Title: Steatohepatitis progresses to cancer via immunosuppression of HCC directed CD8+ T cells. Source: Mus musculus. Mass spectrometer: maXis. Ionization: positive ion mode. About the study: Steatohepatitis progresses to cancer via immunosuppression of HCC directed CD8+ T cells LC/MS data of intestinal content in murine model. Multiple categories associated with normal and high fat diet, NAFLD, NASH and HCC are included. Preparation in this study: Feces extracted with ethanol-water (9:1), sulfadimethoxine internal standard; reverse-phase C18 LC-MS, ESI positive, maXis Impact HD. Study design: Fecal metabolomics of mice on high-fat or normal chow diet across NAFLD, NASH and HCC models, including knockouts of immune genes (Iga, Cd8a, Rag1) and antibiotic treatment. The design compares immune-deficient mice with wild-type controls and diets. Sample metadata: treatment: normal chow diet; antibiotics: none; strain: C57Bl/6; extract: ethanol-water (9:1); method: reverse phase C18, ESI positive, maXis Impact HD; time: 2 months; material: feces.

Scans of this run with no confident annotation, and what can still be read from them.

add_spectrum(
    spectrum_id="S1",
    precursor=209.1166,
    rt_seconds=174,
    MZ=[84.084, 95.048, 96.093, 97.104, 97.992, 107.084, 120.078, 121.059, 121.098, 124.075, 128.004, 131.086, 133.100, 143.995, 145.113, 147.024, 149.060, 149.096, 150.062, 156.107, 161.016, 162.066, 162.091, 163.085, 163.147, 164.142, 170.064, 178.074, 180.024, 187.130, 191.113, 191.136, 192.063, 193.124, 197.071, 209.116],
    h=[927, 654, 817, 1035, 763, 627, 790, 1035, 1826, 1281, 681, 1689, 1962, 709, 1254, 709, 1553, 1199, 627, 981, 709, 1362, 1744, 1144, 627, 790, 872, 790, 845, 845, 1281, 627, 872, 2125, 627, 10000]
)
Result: Ion formula probably C12H17O3+.

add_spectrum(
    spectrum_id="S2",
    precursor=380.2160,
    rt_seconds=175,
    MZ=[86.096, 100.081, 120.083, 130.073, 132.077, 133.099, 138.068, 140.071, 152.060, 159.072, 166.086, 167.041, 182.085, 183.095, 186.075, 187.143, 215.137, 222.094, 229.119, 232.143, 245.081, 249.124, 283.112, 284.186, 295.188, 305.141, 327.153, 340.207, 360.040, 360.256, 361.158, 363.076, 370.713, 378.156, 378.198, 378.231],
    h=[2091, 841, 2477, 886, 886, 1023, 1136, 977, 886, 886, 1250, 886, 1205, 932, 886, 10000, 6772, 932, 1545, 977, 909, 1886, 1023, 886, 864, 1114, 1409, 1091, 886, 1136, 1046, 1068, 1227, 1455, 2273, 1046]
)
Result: Low-mass fragments fit 140.071 C7H10NO2+, 86.096 C5H12N+. Possible markers: 86.096 (leucine or isoleucine immonium).

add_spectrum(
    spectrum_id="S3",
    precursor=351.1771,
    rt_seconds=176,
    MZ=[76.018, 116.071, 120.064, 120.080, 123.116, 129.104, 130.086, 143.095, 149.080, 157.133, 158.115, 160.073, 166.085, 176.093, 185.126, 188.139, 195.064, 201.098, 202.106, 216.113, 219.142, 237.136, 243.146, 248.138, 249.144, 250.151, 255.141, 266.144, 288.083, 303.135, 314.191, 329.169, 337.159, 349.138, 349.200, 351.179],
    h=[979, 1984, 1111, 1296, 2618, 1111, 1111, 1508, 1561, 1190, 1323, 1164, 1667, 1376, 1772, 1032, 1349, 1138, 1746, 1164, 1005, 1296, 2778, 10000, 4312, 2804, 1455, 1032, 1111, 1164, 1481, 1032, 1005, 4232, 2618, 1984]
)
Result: Ion formula probably C14H27N2O8+. The call may need more than this one scan. (p = 0.66).
Annotated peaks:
  351.179 precursor
  337.159 C13H25N2O8+
  255.141 C10H23O7+
  202.106 C9H16NO4+
  185.126 C9H17N2O2+
  166.085 C9H12NO2+
  157.133 C8H17N2O+
  149.080 C6H13O4+
  130.086 C6H12NO2+
  123.116 C9H15+
  120.080 C8H10N+
  120.064 C4H10NO3+
  116.071 C5H10NO2+

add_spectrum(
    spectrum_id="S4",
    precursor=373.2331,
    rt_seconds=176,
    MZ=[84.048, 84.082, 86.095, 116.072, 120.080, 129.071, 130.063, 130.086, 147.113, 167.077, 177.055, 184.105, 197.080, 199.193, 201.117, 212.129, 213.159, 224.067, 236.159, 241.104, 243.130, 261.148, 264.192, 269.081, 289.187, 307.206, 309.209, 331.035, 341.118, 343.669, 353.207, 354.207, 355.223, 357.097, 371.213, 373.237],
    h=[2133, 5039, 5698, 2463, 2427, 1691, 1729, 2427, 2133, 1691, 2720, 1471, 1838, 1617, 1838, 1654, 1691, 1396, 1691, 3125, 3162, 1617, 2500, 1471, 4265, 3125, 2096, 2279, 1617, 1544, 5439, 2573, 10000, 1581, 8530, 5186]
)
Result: Mass differences fit H2O to 355.223. Low-mass fragments fit 86.095 C5H12N+. Possible markers: 86.095 (leucine or isoleucine immonium).

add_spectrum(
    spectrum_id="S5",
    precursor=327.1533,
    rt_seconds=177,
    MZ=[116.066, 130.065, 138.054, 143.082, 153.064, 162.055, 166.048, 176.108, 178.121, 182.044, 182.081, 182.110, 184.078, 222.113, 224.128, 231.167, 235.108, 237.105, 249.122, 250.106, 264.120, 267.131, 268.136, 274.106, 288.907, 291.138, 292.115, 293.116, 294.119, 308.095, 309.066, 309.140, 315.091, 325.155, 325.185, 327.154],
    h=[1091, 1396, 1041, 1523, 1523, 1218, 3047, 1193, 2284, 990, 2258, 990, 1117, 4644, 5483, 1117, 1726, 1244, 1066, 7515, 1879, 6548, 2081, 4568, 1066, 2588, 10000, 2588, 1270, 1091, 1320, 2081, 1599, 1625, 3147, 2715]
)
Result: Ion formula probably C15H23N2O6+. (p = 0.58).
Annotated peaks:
  327.154 precursor
  292.115 C15H18NO5+
  274.106 C15H16NO4+
  267.131 C13H19N2O4+
  264.120 C14H18NO4+
  250.106 C13H16NO4+
  249.122 C13H17N2O3+
  237.105 C8H17N2O6+
  235.108 C12H15N2O3+
  224.128 C12H18NO3+
  222.113 C12H16NO3+
  182.081 C9H12NO3+
  182.044 C8H8NO4+
  178.121 C11H16NO+
  166.048 C8H8NO3+
  162.055 C9H8NO2+
  153.064 C7H9N2O2+
  143.082 C6H11N2O2+
  138.054 C7H8NO2+
  130.065 C9H8N+

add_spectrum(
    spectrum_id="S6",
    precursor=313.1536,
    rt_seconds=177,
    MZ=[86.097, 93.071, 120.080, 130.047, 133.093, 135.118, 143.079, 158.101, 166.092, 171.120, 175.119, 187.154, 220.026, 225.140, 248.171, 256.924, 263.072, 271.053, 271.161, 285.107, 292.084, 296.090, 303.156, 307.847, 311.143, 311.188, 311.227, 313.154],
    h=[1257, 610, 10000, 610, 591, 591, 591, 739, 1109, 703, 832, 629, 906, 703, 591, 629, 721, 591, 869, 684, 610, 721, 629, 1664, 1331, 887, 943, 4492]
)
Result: [M+H]+ of C18H20N2O3; a weak lead is Phe-Phe, NC(Cc1ccccc1)C(=O)NC(Cc1ccccc1)C(=O)O or something close to it. (p = 0.57).
Annotated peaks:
  313.154 precursor
  120.080 C8H10N+
  86.097 C5H12N+
Structure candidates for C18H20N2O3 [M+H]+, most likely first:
  Phe-Phe, NC(Cc1ccccc1)C(=O)NC(Cc1ccccc1)C(=O)O: 57%
  not listed: 43%

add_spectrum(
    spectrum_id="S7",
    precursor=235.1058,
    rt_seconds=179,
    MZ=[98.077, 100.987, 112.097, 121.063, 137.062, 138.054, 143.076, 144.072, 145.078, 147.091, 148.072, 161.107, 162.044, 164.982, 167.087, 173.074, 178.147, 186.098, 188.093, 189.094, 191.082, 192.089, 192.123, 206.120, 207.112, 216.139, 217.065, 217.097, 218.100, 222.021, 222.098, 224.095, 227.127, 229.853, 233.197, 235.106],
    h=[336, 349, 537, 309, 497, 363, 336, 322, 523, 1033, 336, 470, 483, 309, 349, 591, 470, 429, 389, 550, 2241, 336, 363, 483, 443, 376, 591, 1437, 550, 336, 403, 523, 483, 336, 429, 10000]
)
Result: Ion formula probably C12H15N2O3+.

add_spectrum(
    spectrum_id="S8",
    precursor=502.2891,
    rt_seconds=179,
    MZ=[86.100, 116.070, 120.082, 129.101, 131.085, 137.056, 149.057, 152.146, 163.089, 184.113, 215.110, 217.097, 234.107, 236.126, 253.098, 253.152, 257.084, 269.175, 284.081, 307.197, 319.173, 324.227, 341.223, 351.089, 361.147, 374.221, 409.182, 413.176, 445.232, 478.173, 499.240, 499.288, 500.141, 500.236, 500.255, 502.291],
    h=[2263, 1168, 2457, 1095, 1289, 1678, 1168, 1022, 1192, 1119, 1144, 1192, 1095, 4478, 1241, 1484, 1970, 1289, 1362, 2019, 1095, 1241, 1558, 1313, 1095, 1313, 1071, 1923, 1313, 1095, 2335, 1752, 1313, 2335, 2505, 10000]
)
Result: Low-mass fragments fit 131.085 C10H11+, 116.070 C5H10NO2+.

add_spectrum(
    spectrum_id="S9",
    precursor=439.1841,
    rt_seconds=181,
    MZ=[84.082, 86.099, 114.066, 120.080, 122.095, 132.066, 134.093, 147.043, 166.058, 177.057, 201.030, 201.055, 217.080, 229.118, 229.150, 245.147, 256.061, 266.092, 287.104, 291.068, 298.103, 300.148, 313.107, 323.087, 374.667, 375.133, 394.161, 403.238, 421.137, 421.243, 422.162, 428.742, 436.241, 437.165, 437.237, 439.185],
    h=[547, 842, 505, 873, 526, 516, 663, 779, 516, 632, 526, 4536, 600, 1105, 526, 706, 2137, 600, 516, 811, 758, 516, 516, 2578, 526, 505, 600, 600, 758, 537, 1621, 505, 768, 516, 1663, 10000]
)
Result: The ion is C24H27N2O6+. This scan alone may not settle the call. (p = 0.92).
Annotated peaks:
  439.185 precursor
  422.162 C24H24NO6+
  394.161 C23H24NO5+
  375.133 C22H19N2O4+
  323.087 C19H15O5+
  313.107 C18H17O5+
  256.061 C14H10NO4+
  229.118 C10H17N2O4+
  217.080 C8H13N2O5+
  201.055 C12H9O3+
  147.043 C9H7O2+
  132.066 C5H10NO3+
  122.095 C8H12N+
  120.080 C8H10N+
  84.082 C5H10N+

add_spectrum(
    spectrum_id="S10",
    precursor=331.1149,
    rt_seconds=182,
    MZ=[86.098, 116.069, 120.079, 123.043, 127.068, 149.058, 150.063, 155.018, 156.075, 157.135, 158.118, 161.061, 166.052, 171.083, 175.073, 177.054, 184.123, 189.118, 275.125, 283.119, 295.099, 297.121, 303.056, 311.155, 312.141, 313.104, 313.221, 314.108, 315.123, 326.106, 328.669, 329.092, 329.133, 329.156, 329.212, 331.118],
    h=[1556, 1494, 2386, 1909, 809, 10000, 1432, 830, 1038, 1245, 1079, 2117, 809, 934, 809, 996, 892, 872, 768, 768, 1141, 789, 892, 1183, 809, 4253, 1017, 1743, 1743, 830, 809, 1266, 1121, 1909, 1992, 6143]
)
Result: Mass differences fit H2O to 313.104. Low-mass fragments fit 116.069 C5H10NO2+.

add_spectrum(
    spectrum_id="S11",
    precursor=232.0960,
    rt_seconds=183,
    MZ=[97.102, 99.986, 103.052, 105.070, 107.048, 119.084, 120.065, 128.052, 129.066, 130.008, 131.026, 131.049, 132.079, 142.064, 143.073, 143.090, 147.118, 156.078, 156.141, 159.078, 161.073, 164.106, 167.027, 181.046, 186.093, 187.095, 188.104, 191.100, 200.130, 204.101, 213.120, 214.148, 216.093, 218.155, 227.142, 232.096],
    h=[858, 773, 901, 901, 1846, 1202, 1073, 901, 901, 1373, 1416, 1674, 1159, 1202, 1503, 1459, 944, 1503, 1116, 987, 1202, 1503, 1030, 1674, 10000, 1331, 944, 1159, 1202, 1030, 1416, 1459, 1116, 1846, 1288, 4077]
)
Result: Ion formula probably C13H14NO3+.

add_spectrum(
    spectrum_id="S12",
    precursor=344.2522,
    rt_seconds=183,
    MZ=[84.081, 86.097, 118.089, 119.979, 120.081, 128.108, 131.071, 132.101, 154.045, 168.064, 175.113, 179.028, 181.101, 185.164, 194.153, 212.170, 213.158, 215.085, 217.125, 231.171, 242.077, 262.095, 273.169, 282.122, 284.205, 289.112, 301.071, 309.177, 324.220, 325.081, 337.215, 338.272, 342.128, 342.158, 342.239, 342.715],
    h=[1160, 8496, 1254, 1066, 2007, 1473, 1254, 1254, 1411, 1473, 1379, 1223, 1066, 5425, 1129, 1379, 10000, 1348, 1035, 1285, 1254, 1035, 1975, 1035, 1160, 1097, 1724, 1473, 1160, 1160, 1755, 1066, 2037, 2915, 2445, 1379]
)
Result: C17H34N3O4+; most likely C17H33N3O4 as [M+H]+. No structure assigned. This scan alone may not settle the call. (p = 0.73).
Annotated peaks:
  231.171 C11H23N2O3+
  213.158 C11H21N2O2+
  194.153 C12H20NO+
  185.164 C10H21N2O+
  181.101 C14H13+
  168.064 C8H10NO3+
  132.101 C6H14NO2+
  131.071 C6H11O3+
  128.108 C7H14NO+
  120.081 C8H10N+
  86.097 C5H12N+
  84.081 C5H10N+
Structure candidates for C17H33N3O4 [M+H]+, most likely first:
  Ile-Val-Ile, CCC(C)C(N)C(=O)NC(C(=O)NC(C(=O)O)C(C)CC)C(C)C: 15%
  Leu-Val-Ile, CCC(C)C(NC(=O)C(NC(=O)C(N)CC(C)C)C(C)C)C(=O)O: 6%
  Leu-Val-Leu, CC(C)CC(N)C(=O)NC(C(=O)NC(CC(C)C)C(=O)O)C(C)C: 4%
  Val-Ile-Ile, CCC(C)C(NC(=O)C(NC(=O)C(N)C(C)C)C(C)CC)C(=O)O: 4%
  Ile-Val-Leu, CCC(C)C(N)C(=O)NC(C(=O)NC(CC(C)C)C(=O)O)C(C)C: 4%
  not listed: 67%

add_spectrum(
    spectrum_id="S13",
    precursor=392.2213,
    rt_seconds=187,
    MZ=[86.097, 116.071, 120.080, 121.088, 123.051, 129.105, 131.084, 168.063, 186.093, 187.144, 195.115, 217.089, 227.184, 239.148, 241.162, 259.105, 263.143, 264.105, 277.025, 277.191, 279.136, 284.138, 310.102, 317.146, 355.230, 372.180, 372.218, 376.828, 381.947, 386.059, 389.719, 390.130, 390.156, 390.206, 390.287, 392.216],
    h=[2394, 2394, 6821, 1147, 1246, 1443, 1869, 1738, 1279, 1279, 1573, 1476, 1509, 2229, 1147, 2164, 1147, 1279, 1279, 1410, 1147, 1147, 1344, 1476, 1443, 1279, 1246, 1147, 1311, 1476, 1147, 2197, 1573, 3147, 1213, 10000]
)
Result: Low-mass fragments fit 120.080 C8H10N+, 116.071 C5H10NO2+, 86.097 C5H12N+. Possible markers: 120.080 (phenylalanine immonium), 86.097 (leucine or isoleucine immonium).

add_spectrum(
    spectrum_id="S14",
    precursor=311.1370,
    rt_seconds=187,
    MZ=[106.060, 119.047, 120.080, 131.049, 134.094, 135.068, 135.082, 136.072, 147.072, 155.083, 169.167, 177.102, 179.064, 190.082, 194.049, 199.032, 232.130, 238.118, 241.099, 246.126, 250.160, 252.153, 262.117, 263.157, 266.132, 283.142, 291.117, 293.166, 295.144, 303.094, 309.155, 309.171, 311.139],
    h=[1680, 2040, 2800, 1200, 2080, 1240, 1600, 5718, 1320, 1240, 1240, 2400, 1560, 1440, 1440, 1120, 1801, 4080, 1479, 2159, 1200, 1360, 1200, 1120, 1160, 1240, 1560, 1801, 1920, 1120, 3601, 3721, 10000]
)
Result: Ion formula probably C18H19N2O3+. This scan alone may not settle the call.

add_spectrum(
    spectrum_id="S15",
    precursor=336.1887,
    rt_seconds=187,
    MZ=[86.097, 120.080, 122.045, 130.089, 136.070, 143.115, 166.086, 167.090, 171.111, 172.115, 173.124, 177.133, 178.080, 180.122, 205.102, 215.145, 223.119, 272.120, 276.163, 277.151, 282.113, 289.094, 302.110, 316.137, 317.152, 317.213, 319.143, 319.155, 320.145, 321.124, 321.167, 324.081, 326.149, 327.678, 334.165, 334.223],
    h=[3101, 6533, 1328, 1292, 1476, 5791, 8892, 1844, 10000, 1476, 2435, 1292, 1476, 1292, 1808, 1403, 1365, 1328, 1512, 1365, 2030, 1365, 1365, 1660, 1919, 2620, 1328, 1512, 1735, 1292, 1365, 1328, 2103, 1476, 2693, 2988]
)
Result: Ion formula probably C17H26N3O4+.
